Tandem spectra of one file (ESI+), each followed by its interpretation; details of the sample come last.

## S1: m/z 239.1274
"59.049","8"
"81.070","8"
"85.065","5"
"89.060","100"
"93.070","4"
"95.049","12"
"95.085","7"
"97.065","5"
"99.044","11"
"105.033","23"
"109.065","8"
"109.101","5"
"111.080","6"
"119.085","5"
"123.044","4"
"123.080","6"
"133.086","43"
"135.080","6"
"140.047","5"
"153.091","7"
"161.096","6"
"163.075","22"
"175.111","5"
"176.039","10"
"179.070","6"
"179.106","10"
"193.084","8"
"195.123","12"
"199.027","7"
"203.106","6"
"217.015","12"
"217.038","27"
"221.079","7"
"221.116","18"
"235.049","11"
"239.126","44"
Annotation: Ion C13H19O4+, likely [M+H]+ of C13H18O4; structure open. RT = 93 s.
Annotated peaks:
  59.049: C3H7O+
  81.070: C6H9+
  85.065: C5H9O+
  89.060: C4H9O2+
  93.070: C7H9+
  95.049: C6H7O+
  95.085: C7H11+
  97.065: C6H9O+
  99.044: C5H7O2+
  105.033: C7H5O+
  109.065: C7H9O+
  109.101: C8H13+
  111.080: C7H11O+
  119.085: C9H11+
  123.044: C7H7O2+
  123.080: C8H11O+
  133.086: C6H13O3+
  135.080: C9H11O+
  153.091: C9H13O2+ (loss of C4H6O2)
  161.096: C11H13O+ (loss of C2H6O3)
  163.075: C10H11O2+ (loss of C3H8O2)
  175.111: C12H15O+ (loss of CH2O2 + H2O)
  179.070: C10H11O3+ (loss of C3H8O)
  179.106: C11H15O2+ (loss of C2H4O2)
  203.106: C13H15O2+ (loss of 2 H2O)
  239.126: C13H19O4+ (precursor)

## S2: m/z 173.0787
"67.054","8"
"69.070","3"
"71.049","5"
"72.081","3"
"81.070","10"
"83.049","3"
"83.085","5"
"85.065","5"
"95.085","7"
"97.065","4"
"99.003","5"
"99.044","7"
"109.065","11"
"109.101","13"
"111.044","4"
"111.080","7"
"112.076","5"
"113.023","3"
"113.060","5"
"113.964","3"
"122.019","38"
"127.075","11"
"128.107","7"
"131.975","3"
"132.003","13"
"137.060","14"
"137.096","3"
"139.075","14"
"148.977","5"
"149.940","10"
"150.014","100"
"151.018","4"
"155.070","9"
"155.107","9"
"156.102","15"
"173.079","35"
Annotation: Ion formula probably C6H14NaO4+. Much of the strong signal is not assigned to this ion. RT = 95 s

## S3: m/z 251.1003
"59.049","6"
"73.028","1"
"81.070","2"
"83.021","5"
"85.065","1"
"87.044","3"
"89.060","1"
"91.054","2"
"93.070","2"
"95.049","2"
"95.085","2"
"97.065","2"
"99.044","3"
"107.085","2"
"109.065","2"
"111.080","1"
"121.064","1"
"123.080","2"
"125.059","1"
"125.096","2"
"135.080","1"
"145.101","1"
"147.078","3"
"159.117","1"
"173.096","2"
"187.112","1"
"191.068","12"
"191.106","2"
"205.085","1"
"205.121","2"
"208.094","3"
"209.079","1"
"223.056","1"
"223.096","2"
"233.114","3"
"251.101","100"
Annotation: Ion formula probably C10H16N2NaO4+. RT = 96 s.
Annotated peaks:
  59.049: C3H7O+
  73.028: C3H5O2+
  81.070: C6H9+
  85.065: C5H9O+
  87.044: C4H7O2+
  89.060: C4H9O2+
  91.054: C7H7+
  93.070: C7H9+
  95.049: C6H7O+
  95.085: C7H11+
  97.065: C6H9O+
  99.044: C5H7O2+
  107.085: C8H11+
  109.065: C7H9O+
  111.080: C7H11O+
  121.064: C8H9O+
  123.080: C8H11O+
  125.059: C7H9O2+
  125.096: C8H13O+
  135.080: C9H11O+
  147.078: C8H12NaO+
  191.068: C9H12NaO3+ (loss of CH4N2O)
  208.094: C9H15NNaO3+ (loss of HNCO)
  209.079: C9H14NaO4+ (loss of CH2N2)
  251.101: C10H16N2NaO4+ (precursor)

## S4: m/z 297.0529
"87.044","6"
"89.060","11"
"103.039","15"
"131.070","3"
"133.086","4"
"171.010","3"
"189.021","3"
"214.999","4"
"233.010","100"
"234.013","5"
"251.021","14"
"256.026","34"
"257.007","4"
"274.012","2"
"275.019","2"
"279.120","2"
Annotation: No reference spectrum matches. Formula: undetermined. By mass alone: 103.039 C4H7O3+, 89.060 C4H9O2+, 87.044 C4H7O2+. RT = 97 s

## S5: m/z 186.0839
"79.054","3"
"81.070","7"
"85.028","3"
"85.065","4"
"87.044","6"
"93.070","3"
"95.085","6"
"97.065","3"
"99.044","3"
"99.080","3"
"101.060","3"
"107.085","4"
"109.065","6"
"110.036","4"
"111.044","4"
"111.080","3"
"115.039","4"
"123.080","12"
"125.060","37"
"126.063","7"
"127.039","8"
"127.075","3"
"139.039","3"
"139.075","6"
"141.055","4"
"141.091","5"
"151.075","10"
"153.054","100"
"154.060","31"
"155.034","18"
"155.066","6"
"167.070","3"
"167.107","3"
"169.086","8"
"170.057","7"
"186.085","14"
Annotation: Likely 3,4,5-Trimethoxyphenol, COc1cc(O)cc(OC)c1OC or a close isomer (C9H12O4, [M+H]+). Likely class: Phenols. What was isolated is the M+1 isotope of that ion. RT = 97 s

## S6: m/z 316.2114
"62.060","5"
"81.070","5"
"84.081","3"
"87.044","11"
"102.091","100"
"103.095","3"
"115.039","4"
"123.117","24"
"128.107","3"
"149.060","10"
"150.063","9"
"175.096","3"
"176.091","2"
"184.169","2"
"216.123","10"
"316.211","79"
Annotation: Ion C16H30NO5+, likely [M+H]+ of C16H29NO5; structure open. RT = 97 s.
Ranked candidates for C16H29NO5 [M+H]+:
  COC(=O)CCC(=O)OCCN1C(C)(C)CC(O)CC1(C)C, p=0.11
  CC1(C)CC(OC(=O)CCCC(=O)O)CC(C)(C)N1CCO (in silico), p=0.03
  COC(=O)CCC(=O)OC1CC(C)(C)N(CCO)C(C)(C)C1 (in silico), p=0.03
  something else, p=0.83
Annotated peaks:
  62.060: C2H8NO+
  81.070: C6H9+
  87.044: C4H7O2+
  102.091: C5H12NO+
  115.039: C5H7O3+
  123.117: C9H15+
  149.060: C9H9O2+
  216.123: C10H18NO4+
  316.211: C16H30NO5+ (precursor)

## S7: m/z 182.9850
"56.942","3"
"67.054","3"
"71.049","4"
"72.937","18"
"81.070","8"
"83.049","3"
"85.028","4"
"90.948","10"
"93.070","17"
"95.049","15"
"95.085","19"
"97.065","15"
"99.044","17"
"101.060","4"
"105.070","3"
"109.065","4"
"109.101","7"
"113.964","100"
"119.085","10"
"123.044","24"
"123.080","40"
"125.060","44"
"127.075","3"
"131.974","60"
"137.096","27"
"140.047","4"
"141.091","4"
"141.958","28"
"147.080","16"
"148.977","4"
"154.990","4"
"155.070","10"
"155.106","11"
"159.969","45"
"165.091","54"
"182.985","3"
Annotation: Reads as iron adduct ion (FeC5H7N2O2+). RT = 98 s

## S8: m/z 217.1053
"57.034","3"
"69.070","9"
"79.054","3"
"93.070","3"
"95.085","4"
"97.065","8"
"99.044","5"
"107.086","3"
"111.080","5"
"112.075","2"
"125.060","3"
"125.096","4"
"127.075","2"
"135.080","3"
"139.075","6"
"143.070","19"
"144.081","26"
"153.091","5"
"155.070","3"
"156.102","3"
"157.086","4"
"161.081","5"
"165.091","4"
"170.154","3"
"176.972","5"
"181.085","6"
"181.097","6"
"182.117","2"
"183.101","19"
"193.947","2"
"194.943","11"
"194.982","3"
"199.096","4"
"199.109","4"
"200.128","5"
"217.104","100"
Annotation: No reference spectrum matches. Formula: undetermined. Mass differences fit H2O to 199.096, 2 H2O to 181.085. By mass alone: 161.081 C7H13O4+, 157.086 C8H13O3+, 155.070 C8H11O3+, 143.070 C7H11O3+, 127.075 C7H11O2+, 125.096 C8H13O+, 125.060 C7H9O2+, 112.075 C6H10NO+, 111.080 C7H11O+, 107.086 C8H11+, 99.044 C5H7O2+, 97.065 C6H9O+, 95.085 C7H11+, 93.070 C7H9+, 79.054 C6H7+, 69.070 C5H9+, 57.034 C3H5O+. RT = 98 s

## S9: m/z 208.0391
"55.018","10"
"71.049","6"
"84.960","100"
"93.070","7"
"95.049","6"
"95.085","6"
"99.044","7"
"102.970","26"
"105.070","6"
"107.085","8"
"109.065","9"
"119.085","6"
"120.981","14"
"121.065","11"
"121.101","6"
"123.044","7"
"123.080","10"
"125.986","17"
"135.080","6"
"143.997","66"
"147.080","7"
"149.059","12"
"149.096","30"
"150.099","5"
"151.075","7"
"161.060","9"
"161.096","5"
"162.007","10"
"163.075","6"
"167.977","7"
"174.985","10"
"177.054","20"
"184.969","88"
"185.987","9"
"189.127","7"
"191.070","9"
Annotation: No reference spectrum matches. Formula: undetermined. By mass alone: 71.049 C4H7O+, 55.018 C3H3O+. RT = 99 s

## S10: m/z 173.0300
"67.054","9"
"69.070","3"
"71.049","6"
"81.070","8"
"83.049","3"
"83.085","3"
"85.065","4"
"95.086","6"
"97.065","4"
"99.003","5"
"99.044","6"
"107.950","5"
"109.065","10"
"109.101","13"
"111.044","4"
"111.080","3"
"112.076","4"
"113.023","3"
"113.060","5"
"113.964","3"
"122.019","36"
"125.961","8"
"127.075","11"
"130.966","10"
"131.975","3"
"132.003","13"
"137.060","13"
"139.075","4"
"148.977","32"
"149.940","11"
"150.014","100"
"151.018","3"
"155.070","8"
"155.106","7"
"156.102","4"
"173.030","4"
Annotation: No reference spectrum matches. Formula: undetermined. By mass alone: 99.044 C5H7O2+. RT = 99 s

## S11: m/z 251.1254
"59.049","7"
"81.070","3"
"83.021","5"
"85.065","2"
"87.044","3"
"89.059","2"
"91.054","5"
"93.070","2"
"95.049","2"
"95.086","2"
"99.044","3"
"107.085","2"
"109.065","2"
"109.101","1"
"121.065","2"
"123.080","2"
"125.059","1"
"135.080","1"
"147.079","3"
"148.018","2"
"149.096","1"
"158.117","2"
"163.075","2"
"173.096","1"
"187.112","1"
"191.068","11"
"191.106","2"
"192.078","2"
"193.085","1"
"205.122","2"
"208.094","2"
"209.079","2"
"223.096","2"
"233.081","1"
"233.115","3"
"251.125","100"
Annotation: Ion C12H20NaO4+, likely [M+Na]+ of C12H20O4; structure open. RT = 100 s.
Annotated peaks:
  59.049: C3H7O+
  81.070: C6H9+
  85.065: C5H9O+
  87.044: C4H7O2+
  89.059: C4H9O2+
  91.054: C7H7+
  93.070: C7H9+
  95.049: C6H7O+
  95.086: C7H11+
  99.044: C5H7O2+
  107.085: C8H11+
  109.065: C7H9O+
  109.101: C8H13+
  121.065: C8H9O+
  123.080: C8H11O+
  125.059: C7H9O2+
  135.080: C9H11O+
  147.079: C8H12NaO+
  149.096: C10H13O+
  163.075: C10H11O2+ (loss of C2H9NaO2)
  173.096: C12H13O+ (loss of H7NaO3)
  191.068: C9H12NaO3+ (loss of C3H8O)
  191.106: C12H15O2+ (loss of H5NaO2)
  209.079: C9H14NaO4+ (loss of C3H6)
  233.115: C12H18NaO3+ (loss of H2O)
  251.125: C12H20NaO4+ (precursor)

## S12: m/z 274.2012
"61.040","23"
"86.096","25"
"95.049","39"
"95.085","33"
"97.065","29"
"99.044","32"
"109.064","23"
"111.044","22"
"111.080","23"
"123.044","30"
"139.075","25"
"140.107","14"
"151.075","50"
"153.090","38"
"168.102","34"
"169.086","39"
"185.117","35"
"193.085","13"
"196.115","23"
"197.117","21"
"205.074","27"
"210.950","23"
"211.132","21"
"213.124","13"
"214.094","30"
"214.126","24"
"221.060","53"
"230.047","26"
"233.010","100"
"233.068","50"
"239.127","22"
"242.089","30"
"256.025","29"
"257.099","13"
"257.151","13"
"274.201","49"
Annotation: Ion formula C14H28NO4+; adduct and structure open. This scan alone may not settle the call. Much of the strong signal is not assigned to this ion. RT = 101 s

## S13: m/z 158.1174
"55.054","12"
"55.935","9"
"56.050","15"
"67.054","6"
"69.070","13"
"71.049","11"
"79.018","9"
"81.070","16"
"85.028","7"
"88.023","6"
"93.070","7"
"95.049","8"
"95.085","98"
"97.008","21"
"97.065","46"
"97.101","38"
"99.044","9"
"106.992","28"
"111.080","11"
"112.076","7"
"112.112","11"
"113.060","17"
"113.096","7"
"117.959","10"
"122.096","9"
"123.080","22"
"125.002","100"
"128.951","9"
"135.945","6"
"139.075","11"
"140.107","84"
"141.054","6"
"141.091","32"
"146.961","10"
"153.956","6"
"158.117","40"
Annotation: Ion formula C8H16NO2+; adduct and structure open. RT = 102 s.
Annotated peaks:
  55.054: C4H7+
  56.050: C3H6N+
  67.054: C5H7+ (loss of C3H9NO2)
  69.070: C5H9+ (loss of C3H7NO2)
  71.049: C4H7O+ (loss of C4H9NO)
  79.018: C5H3O+ (loss of C3H13NO)
  81.070: C6H9+ (loss of C2H7NO2)
  85.028: C4H5O2+ (loss of C4H11N)
  93.070: C7H9+ (loss of CH7NO2)
  95.049: C6H7O+ (loss of C2H9NO)
  95.085: C7H11+ (loss of CH5NO2)
  97.065: C6H9O+ (loss of C2H7NO)
  97.101: C7H13+ (loss of CH3NO2)
  99.044: C5H7O2+ (loss of C3H9N)
  111.080: C7H11O+ (loss of CH5NO)
  112.076: C6H10NO+ (loss of C2H6O)
  112.112: C7H14N+ (loss of CH2O2)
  113.060: C6H9O2+ (loss of C2H7N)
  113.096: C7H13O+ (loss of CH3NO)
  122.096: C8H12N+ (loss of 2 H2O)
  123.080: C8H11O+ (loss of H2O + NH3)
  140.107: C8H14NO+ (loss of H2O)
  141.091: C8H13O2+ (loss of NH3)
  158.117: C8H16NO2+ (precursor)

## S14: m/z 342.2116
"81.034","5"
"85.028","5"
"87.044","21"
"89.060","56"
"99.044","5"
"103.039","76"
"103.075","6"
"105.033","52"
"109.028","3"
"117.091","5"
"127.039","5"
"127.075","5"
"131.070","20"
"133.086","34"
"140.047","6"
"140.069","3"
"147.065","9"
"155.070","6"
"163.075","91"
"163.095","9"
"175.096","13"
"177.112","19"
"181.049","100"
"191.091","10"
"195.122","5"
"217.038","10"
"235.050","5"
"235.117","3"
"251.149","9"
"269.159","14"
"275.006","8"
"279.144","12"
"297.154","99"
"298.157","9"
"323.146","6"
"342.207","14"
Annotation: Ion C14H32NO8+, likely [M+NH4]+ of C14H28O8; structure open. RT = 102 s.
Ranked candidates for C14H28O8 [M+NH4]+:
  CCOC(=O)COCCOCCOCCOCCOCCO, p=0.12
  something else, p=0.88
Annotated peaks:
  81.034: C5H5O+
  85.028: C4H5O2+
  87.044: C4H7O2+
  89.060: C4H9O2+
  99.044: C5H7O2+
  103.039: C4H7O3+
  103.075: C5H11O2+
  105.033: C7H5O+
  117.091: C6H13O2+
  127.039: C6H7O3+
  127.075: C7H11O2+
  131.070: C6H11O3+
  133.086: C6H13O3+
  147.065: C6H11O4+
  155.070: C8H11O3+
  163.075: C10H11O2+
  175.096: C8H15O4+
  177.112: C8H17O4+
  181.049: C9H9O4+
  195.122: C8H19O5+
  251.149: C11H23O6+ (loss of C3H9NO2)
  269.159: C11H25O7+ (loss of C3H7NO)
  279.144: C12H23O7+ (loss of C2H9NO)
  297.154: C12H25O8+ (loss of C2H7N)

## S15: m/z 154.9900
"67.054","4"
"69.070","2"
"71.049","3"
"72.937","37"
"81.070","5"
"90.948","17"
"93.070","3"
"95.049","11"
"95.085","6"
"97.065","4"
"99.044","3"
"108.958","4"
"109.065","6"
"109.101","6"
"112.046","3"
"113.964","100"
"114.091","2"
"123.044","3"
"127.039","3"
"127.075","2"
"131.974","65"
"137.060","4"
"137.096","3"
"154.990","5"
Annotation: Reads as inorganic or metal-containing ion. RT = 103 s

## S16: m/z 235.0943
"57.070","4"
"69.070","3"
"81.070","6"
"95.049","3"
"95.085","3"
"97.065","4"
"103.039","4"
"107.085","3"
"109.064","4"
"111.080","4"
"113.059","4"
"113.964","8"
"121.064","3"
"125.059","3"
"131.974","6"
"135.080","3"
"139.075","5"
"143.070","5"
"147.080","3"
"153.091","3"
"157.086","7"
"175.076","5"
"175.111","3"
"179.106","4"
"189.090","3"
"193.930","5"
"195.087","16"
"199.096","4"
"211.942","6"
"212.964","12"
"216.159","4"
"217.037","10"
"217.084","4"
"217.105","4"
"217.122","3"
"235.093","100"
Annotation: Ion C11H16NaO4+, likely [M+Na]+ of C11H16O4; structure open. This scan alone may not settle the call. RT = 103 s.
Annotated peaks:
  57.070: C4H9+
  69.070: C5H9+
  81.070: C6H9+
  95.049: C6H7O+
  95.085: C7H11+
  97.065: C6H9O+
  103.039: C4H7O3+
  107.085: C8H11+
  109.064: C7H9O+
  111.080: C7H11O+
  113.059: C6H9O2+
  121.064: C8H9O+
  125.059: C7H9O2+
  135.080: C9H11O+
  139.075: C8H11O2+ (loss of C3H5NaO2)
  143.070: C7H11O3+ (loss of C4H5NaO)
  147.080: C10H11O+ (loss of CH5NaO3)
  153.091: C9H13O2+ (loss of C2H3NaO2)
  157.086: C8H13O3+ (loss of C3H3NaO)
  175.076: C11H11O2+ (loss of H5NaO2)
  199.096: C10H15O4+ (loss of CHNa)
  235.093: C11H16NaO4+ (precursor)

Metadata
MS platform: Q Exactive
This injection: method: C18 positive ESI Q Exactive Plus; run type: pooled QC
Project: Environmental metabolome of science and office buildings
